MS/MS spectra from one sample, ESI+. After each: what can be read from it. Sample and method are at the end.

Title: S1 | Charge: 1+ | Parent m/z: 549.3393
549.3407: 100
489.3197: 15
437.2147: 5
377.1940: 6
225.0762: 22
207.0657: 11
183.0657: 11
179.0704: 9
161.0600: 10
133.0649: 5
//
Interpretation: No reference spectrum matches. Formula candidates: C27H53N2O5S2+ 0.10. Mass differences fit C2H4O2 to 489.3197. RT 5.8 min.

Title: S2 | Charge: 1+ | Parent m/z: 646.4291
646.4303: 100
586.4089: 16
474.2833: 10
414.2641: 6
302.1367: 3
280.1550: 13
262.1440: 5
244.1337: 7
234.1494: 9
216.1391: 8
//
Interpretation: Ion C35H61NNaO8+, likely [M+Na]+ of C35H61NO8; structure open. RT 5.8 min.
Peak formulas, by exact mass: 646.4303 C35H61NNaO8+ precursor | 586.4089 C33H57NNaO6+ loss of C2H4O2 | 474.2833 C25H41NNaO6+ | 414.2641 C23H37NNaO4+ | 302.1367 C15H21NNaO4+ | 280.1550 C15H22NO4+ | 262.1440 C15H20NO3+ | 244.1337 C15H18NO2+ | 234.1494 C14H20NO2+ | 216.1391 C14H18NO+

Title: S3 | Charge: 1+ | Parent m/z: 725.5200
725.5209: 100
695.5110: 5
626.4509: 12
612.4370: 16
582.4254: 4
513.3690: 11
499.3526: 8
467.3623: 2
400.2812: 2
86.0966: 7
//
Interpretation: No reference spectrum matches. No confident formula. Mass differences fit CH2O to 695.5110. Low-mass fragments fit 86.0966 C5H12N+. Commonly read as 86.0966 (leucine or isoleucine immonium), though other structures fit. RT 5.8 min.

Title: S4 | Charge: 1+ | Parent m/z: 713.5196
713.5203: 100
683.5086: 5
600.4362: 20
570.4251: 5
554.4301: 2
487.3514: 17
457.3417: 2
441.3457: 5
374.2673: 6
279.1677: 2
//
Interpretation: Ion formula probably C39H70N4NaO6+. Another ion of the same compound would help confirm this. RT 5.9 min.
Peak formulas, by exact mass: 713.5203 C39H70N4NaO6+ precursor | 683.5086 C38H68N4NaO5+ loss of CH2O

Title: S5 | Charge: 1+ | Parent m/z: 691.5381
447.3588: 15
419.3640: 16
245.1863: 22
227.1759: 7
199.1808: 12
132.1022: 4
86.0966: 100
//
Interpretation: Ion formula probably C39H71N4O6+. RT 5.9 min.
Peak formulas, by exact mass: 447.3588 C27H47N2O3+ | 419.3640 C26H47N2O2+ | 245.1863 C12H25N2O3+ | 227.1759 C12H23N2O2+ | 199.1808 C11H23N2O+ | 132.1022 C6H14NO2+ | 86.0966 C5H12N+

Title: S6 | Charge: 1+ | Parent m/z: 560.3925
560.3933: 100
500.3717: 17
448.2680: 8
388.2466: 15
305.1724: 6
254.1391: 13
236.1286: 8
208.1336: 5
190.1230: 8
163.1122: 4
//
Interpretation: Ion formula probably C31H55NNaO6+. RT 5.9 min.
Peak formulas, by exact mass: 560.3933 C31H55NNaO6+ precursor | 500.3717 C29H51NNaO4+ loss of C2H4O2 | 448.2680 C23H39NNaO6+ | 388.2466 C21H35NNaO4+ | 305.1724 C16H26NaO4+ | 254.1391 C13H20NO4+ | 236.1286 C13H18NO3+ | 208.1336 C12H18NO2+ | 190.1230 C12H16NO+ | 163.1122 C11H15O+

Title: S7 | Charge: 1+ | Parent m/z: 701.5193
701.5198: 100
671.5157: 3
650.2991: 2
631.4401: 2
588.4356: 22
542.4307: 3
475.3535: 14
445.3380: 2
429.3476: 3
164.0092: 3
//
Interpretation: Ion formula probably C38H70N4NaO6+. This scan alone may not settle the call. RT 5.9 min.
Peak formulas, by exact mass: 701.5198 C38H70N4NaO6+ precursor | 631.4401 C33H60N4NaO6+ loss of C5H10

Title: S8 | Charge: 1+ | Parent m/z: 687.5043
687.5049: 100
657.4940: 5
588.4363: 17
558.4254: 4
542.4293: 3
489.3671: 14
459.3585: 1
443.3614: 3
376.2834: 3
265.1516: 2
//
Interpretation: Ion C37H68N4NaO6+, likely [M+Na]+ of C37H68N4O6; structure open. RT 5.9 min.
Peak formulas, by exact mass: 687.5049 C37H68N4NaO6+ precursor | 657.4940 C36H66N4NaO5+ loss of CH2O | 542.4293 C31H57N3NaO3+ | 376.2834 C21H39NNaO3+

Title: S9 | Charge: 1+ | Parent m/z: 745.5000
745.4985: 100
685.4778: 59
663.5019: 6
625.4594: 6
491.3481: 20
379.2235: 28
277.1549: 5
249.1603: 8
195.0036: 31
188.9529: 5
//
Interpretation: Ion formula probably C38H75NaO10P+. RT 5.9 min.
Peak formulas, by exact mass: 745.4985 C38H75NaO10P+ precursor | 685.4778 C36H71NaO8P+ loss of C2H4O2 | 491.3481 C24H53NaO6P+ | 277.1549 C11H27NaO4P+ | 195.0036 C3H9NaO6P+

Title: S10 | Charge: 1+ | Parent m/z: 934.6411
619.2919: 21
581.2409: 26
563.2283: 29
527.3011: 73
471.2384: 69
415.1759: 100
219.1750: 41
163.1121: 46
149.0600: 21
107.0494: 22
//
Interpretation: Likely CC(C)(C)c1cc(CCC(=O)OCC(CO)(COC(=O)CCc2cc(C(C)(C)C)c(O)c(C(C)(C)C)c2)COC(=O)CCc2cc(C(C)(C)C)c(O)c(C(C)(C)C)c2)cc(C(C)(C)C)c1O (C56H84O10, [M+NH4]+). RT 6.0 min.
Candidates for C56H84O10 [M+NH4]+, with the chance of each: CC(C)(C)c1cc(CCC(=O)OCC(CO)(COC(=O)CCc2cc(C(C)(C)C)c(O)c(C(C)(C)C)c2)COC(=O)CCc2cc(C(C)(C)C)c(O)c(C(C)(C)C)c2)cc(C(C)(C)C)c1O, p=75% | something else, p=25%
Peak formulas, by exact mass: 581.2409 C32H37O10+ | 527.3011 C31H43O7+ | 471.2384 C27H35O7+ | 415.1759 C23H27O7+ | 219.1750 C15H23O+ | 163.1121 C11H15O+ | 149.0600 C9H9O2+ | 107.0494 C7H7O+ hydroxybenzyl

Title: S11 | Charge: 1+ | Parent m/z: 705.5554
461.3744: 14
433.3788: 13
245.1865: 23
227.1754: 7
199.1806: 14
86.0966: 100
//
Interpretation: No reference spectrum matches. Formula candidates: C38H78N2O7P+ 0.46. Low-mass fragments fit 86.0966 C5H12N+. Commonly read as 86.0966 (leucine or isoleucine immonium), though other structures fit. RT 6.0 min.

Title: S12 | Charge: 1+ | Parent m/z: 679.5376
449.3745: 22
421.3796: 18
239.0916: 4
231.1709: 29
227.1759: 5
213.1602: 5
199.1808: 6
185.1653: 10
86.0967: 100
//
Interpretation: Ion formula probably C38H71N4O6+. RT 6.0 min.
Peak formulas, by exact mass: 449.3745 C27H49N2O3+ | 421.3796 C26H49N2O2+ | 239.0916 C12H15O5+ | 231.1709 C11H23N2O3+ | 227.1759 C12H23N2O2+ | 213.1602 C11H21N2O2+ | 199.1808 C11H23N2O+ | 185.1653 C10H21N2O+ | 86.0967 C5H12N+

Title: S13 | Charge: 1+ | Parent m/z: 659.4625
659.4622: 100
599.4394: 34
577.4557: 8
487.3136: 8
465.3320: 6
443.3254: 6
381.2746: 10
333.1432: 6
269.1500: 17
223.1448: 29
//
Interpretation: Ion C36H64N2NaO7+, likely [M+Na]+ of C36H64N2O7; structure open. RT 6.0 min.
Peak formulas, by exact mass: 659.4622 C36H64N2NaO7+ precursor | 599.4394 C34H60N2NaO5+ loss of C2H4O2 | 577.4557 C32H62N2NaO5+ loss of C4H2O2 | 487.3136 C26H44N2NaO5+ | 443.3254 C25H44N2NaO3+ | 333.1432 C15H22N2NaO5+ | 269.1500 C13H21N2O4+ | 223.1448 C12H19N2O2+

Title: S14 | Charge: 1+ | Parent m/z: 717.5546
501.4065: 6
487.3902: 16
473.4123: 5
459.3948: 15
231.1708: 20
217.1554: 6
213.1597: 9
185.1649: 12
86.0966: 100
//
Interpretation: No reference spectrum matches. Formula candidates: C39H78N2O7P+ 0.66. The first would be C39H77N2O7P as [M+H]+. If C39H78N2O7P+: main product ions: 501.4065 C29H58O4P+, 487.3902 C28H56O4P+, 473.4123 C28H58O3P+, 231.1708 C11H23N2O3+, 217.1554 C10H21N2O3+, 213.1597 C11H21N2O2+, 185.1649 C10H21N2O+, 86.0966 C5H12N+. RT 6.0 min.

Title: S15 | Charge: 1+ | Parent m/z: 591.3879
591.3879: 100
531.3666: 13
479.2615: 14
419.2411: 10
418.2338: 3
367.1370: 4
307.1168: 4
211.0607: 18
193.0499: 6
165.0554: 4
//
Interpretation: Ion C32H56NaO8+, likely [M+Na]+ of C32H56O8; structure open. Class: Carboxylic acids and derivatives. RT 6.1 min.
Peak formulas, by exact mass: 591.3879 C32H56NaO8+ precursor | 531.3666 C30H52NaO6+ loss of C2H4O2 | 479.2615 C24H40NaO8+ | 419.2411 C22H36NaO6+ | 418.2338 C22H35NaO6+• | 367.1370 C16H24NaO8+ | 211.0607 C10H11O5+ | 193.0499 C10H9O4+ | 165.0554 C9H9O3+

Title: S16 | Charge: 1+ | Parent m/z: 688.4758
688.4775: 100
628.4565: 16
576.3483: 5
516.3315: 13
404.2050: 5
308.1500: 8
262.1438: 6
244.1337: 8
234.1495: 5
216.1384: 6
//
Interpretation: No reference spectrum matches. No confident formula. Mass differences fit C2H4O2 to 628.4565. RT 6.1 min.

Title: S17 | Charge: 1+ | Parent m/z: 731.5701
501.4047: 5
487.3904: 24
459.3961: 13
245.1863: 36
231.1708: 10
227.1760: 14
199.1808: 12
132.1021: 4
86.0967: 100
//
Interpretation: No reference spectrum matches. Formula candidates: C40H80N2O7P+ 0.66. The first would be C40H79N2O7P as [M+H]+. If C40H80N2O7P+: assigned ions: 487.3904 C28H56O4P+, 459.3961 C27H56O3P+, 245.1863 C12H25N2O3+, 231.1708 C11H23N2O3+, 227.1760 C12H23N2O2+, 199.1808 C11H23N2O+, 132.1021 C6H14NO2+, 86.0967 C5H12N+. RT 6.1 min.

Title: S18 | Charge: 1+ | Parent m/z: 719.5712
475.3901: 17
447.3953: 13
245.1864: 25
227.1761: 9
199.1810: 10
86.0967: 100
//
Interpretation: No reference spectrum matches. Formula candidates: C39H80N2O7P+ 0.84. The first would be C39H79N2O7P as [M+H]+. If C39H80N2O7P+: fragments: 475.3901 C27H56O4P+, 447.3953 C26H56O3P+, 245.1864 C12H25N2O3+, 227.1761 C12H23N2O2+, 199.1810 C11H23N2O+, 86.0967 C5H12N+. RT 6.1 min.

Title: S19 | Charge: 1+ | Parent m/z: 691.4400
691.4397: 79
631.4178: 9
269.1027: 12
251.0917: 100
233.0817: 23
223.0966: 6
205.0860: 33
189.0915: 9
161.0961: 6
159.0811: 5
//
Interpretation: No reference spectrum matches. Formula candidates: C37H64NaO10+ 0.18. RT 6.1 min.

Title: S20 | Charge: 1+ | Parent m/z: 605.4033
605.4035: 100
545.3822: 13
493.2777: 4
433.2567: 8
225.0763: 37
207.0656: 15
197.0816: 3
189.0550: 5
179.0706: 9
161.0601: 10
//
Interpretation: Ion formula probably C33H58NaO8+. RT 6.1 min.
Peak formulas, by exact mass: 605.4035 C33H58NaO8+ precursor | 545.3822 C31H54NaO6+ loss of C2H4O2 | 493.2777 C25H42NaO8+ | 433.2567 C23H38NaO6+ | 225.0763 C11H13O5+ | 207.0656 C11H11O4+ | 197.0816 C10H13O4+ | 189.0550 C11H9O3+ | 179.0706 C10H11O3+ | 161.0601 C10H9O2+

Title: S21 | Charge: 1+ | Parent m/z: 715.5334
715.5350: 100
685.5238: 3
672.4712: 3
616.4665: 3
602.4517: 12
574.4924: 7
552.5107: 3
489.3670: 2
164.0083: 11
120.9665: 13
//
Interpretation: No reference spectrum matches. No confident formula. Mass differences fit CH2O to 685.5238. RT 6.1 min.

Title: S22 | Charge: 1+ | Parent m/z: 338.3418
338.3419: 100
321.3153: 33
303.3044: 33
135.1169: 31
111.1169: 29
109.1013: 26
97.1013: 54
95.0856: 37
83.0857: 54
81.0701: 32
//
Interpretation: Ion C22H44NO+, likely [M+H]+ of C22H43NO; structure open. Class: Fatty Acyls. RT 6.2 min.
Peak formulas, by exact mass: 338.3419 C22H44NO+ precursor | 321.3153 C22H41O+ loss of NH3 | 303.3044 C22H39+ loss of H2O + NH3 | 135.1169 C10H15+ | 111.1169 C8H15+ | 109.1013 C8H13+ | 97.1013 C7H13+ | 95.0856 C7H11+ | 83.0857 C6H11+ | 81.0701 C6H9+

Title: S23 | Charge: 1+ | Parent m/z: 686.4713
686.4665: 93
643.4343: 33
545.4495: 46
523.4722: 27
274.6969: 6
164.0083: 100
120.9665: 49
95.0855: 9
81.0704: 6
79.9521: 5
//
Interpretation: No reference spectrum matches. No confident formula. Low-mass fragments fit 95.0855 C7H11+, 81.0704 C6H9+. RT 6.2 min.

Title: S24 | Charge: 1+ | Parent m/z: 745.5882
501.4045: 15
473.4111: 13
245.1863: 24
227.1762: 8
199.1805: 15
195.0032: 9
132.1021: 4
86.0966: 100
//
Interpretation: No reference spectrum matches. Formula candidates: C41H82N2O7P+ 0.29. Low-mass fragments fit 86.0966 C5H12N+. Commonly read as 86.0966 (leucine or isoleucine immonium), though other structures fit. RT 6.2 min.

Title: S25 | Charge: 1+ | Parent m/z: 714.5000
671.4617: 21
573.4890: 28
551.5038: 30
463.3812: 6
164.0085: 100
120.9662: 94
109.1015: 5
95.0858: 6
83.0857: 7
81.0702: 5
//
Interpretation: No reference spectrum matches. No confident formula. Low-mass fragments fit 109.1015 C8H13+, 95.0858 C7H11+, 83.0857 C6H11+. RT 6.3 min.

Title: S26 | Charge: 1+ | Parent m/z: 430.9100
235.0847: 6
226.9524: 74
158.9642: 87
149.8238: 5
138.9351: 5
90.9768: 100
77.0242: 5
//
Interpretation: Reads as inorganic or metal-containing ion. RT 6.4 min.

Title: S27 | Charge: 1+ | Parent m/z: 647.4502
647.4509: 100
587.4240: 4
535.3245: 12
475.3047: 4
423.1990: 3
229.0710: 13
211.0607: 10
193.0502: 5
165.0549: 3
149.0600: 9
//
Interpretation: Ion C36H64NaO8+, likely [M+Na]+ of C36H64O8; structure open. RT 6.5 min.
Peak formulas, by exact mass: 647.4509 C36H64NaO8+ precursor | 535.3245 C28H48NaO8+ | 475.3047 C26H44NaO6+ | 423.1990 C20H32NaO8+ | 229.0710 C10H13O6+ | 211.0607 C10H11O5+ | 193.0502 C10H9O4+ | 165.0549 C9H9O3+ | 149.0600 C9H9O2+

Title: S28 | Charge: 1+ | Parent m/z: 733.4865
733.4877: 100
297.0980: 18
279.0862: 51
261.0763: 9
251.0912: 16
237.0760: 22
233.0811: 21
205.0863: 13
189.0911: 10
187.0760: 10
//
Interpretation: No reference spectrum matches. Formula candidates: C40H70NaO10+ 0.17; C42H69O10+ 0.12; C35H74O13P+ 0.11. RT 6.5 min.

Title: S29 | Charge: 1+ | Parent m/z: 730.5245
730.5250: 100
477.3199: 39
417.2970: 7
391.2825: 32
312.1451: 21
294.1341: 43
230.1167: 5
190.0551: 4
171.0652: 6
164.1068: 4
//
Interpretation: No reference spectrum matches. Formula candidates: C41H73NNaO8+ 0.27. RT 6.5 min.

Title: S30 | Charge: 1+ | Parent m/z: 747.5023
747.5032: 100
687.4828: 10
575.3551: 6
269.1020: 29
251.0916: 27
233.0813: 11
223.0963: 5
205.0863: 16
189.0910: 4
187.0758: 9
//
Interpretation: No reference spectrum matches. Formula candidates: C36H76O13P+ 0.11; C41H72NaO10+ 0.10. Mass differences fit C2H4O2 to 687.4828. RT 6.5 min.

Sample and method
Organism or sample type: Bacillus subtilis
Acquired on: Q Exactive
Run details: medium: LB
Dataset: Bacilus subtilis fungus interaction II
Tags: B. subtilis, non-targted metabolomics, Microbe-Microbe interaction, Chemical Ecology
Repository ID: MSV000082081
